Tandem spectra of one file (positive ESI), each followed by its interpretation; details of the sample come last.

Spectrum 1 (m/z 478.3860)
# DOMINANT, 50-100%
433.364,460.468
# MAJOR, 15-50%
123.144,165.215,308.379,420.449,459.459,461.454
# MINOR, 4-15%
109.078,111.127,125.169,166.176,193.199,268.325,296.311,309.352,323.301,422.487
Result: Tentative composition C29H52NO4+. Eluted at 3812 s.

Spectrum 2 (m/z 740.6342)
# DOMINANT, 50-100%
467.371 [C28H51O5+]
# MAJOR, 15-50%
109.101 [C8H13+],294.314 [C20H40N+],551.501 [C35H67O4+]
# MINOR, 4-15%
95.085 [C7H11+],155.106 [C9H15O2+],239.236 [C16H31O+],266.283 [C18H36N+],348.361 [C24H46N+]
# TRACE, 0-4%
123.116,313.273,370.403
Result: Tentative composition C44H86NO7+. Eluted at 3826 s.

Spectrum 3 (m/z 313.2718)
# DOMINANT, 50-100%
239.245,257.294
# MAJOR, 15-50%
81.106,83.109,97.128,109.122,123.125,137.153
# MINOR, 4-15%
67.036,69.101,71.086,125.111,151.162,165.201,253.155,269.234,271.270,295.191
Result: The ion is C19H37O3+. A better scan would help confirm this. Eluted at 3870 s.

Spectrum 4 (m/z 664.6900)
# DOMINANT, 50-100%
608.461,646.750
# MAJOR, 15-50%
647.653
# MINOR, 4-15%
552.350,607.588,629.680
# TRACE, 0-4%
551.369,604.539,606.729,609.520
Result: Reads as inorganic or metal-containing ion. Eluted at 3921 s.

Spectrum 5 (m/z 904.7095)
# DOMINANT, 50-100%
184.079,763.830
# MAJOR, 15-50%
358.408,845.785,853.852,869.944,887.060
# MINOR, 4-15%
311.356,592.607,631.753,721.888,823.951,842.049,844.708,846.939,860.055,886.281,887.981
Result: Tentative composition C54H99NO7P+. A better scan would help confirm this. Much of the strong signal is not assigned to this ion. Eluted at 3939 s.

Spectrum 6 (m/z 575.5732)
# DOMINANT, 50-100%
557.563 [C39H73O+]
# MINOR, 4-15%
137.131 [C10H17+],237.254,265.257,281.278,309.264,323.368,337.348,351.355,421.460,449.453,501.650,517.654,519.606,529.561,533.653,539.601,558.564
Result: Tentative composition C39H75O2+. Eluted at 3961 s.

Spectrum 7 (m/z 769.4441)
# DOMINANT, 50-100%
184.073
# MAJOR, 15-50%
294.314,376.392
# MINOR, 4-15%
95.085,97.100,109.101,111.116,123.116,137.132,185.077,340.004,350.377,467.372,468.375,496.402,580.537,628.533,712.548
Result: Fragments with one fitting formula: 137.132 C10H17+, 123.116 C9H15+, 111.116 C8H15+, 109.101 C8H13+, 97.100 C7H13+, 95.085 C7H11+. No formula scored well. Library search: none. Eluted at 3970 s.

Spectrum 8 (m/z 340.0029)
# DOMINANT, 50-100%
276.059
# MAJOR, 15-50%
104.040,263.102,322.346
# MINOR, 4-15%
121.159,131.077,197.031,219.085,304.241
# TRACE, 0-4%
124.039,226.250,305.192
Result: Ranked ion formulas (unconfirmed): C12H10N3O5S2+ (39% of fragment height). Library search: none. Eluted at 4016 s.

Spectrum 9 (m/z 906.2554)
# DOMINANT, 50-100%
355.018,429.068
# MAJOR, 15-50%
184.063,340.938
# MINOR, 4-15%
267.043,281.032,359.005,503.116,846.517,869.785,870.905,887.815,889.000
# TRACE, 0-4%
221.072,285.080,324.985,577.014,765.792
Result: Reads as siloxane background ion. A better scan would help confirm this. Eluted at 4055 s.

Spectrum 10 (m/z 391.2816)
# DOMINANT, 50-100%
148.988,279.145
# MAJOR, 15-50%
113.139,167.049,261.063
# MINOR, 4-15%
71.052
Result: Tentative composition C24H39O4+. A better scan would help confirm this. Much of the strong signal is not assigned to this ion. Eluted at 4275 s.

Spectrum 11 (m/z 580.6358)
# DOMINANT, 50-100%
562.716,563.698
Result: Reads as inorganic or metal-containing ion. Eluted at 4348 s.

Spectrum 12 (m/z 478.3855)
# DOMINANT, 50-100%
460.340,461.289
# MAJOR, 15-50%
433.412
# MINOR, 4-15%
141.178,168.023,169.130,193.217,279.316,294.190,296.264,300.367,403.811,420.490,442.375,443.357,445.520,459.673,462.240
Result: Tentative composition C29H52NO4+. A better scan would help confirm this. Eluted at 4455 s.

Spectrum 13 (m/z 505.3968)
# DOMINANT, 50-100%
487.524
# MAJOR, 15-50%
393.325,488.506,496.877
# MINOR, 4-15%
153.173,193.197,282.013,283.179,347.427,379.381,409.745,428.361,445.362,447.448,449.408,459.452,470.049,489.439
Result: Tentative composition C30H53N2O4+. A better scan would help confirm this. Much of the strong signal is not assigned to this ion. Eluted at 4549 s.

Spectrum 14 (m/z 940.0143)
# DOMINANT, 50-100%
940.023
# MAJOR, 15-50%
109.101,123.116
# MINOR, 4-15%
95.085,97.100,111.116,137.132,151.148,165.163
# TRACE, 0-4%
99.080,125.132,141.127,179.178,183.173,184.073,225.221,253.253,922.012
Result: Fragments with one fitting formula: 165.163 C12H21+, 151.148 C11H19+, 141.127 C9H17O+, 137.132 C10H17+, 125.132 C9H17+, 123.116 C9H15+, 111.116 C8H15+, 109.101 C8H13+, 99.080 C6H11O+, 97.100 C7H13+, 95.085 C7H11+. No formula scored well. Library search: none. Eluted at 4602 s.

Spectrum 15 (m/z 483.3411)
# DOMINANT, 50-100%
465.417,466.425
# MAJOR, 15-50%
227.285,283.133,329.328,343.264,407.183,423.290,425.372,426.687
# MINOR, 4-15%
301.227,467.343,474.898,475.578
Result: Tentative composition C29H48NaO4+. Another ion of the same compound would help confirm this. Eluted at 5014 s.

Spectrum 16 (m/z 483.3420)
# DOMINANT, 50-100%
483.342 [C29H48NaO4+ precursor]
# MINOR, 4-15%
329.170 [C18H26NaO4+],343.186 [C19H28NaO4+]
# TRACE, 0-4%
116.109,128.044,128.072,150.812,277.971,297.962,305.021,337.733,379.950,389.096
Result: Tentative composition C29H48NaO4+. Class: Benzene and substituted derivatives. Eluted at 5334 s.
Structure candidates for C29H48O4 [M+Na]+, most likely first: 1-O-decyl 2-O-undecyl benzene-1,2-dicarboxylate, CCCCCCCCCCCOC(=O)c1ccccc1C(=O)OCCCCCCCCCC, p=5% | 1-O-decyl 2-O-(9-methyldecyl) benzene-1,2-dicarboxylate, CCCCCCCCCCOC(=O)c1ccccc1C(=O)OCCCCCCCCC(C)C, p=4% | CC(C)CCCCCCCCOC(=O)c1ccccc1C(=O)OCCCCCCCC(C)C, p=3% | 2-O-decan-2-yl 1-O-undecyl benzene-1,2-dicarboxylate, CCCCCCCCCCCOC(=O)c1ccccc1C(=O)OC(C)CCCCCCCC, p=3% | not listed, p=85%

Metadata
Sample origin: Homo sapiens
Mass spectrometer: LTQ Orbitrap Velos
Run details: method: lipidomics, positive mode, HSS T3 column, LTQ Orbitrap Velos; time: 12 h; treatment: mock infection; extract: MPLEx chloroform phase (lipids); material: primary human microvascular endothelial cells
Dataset: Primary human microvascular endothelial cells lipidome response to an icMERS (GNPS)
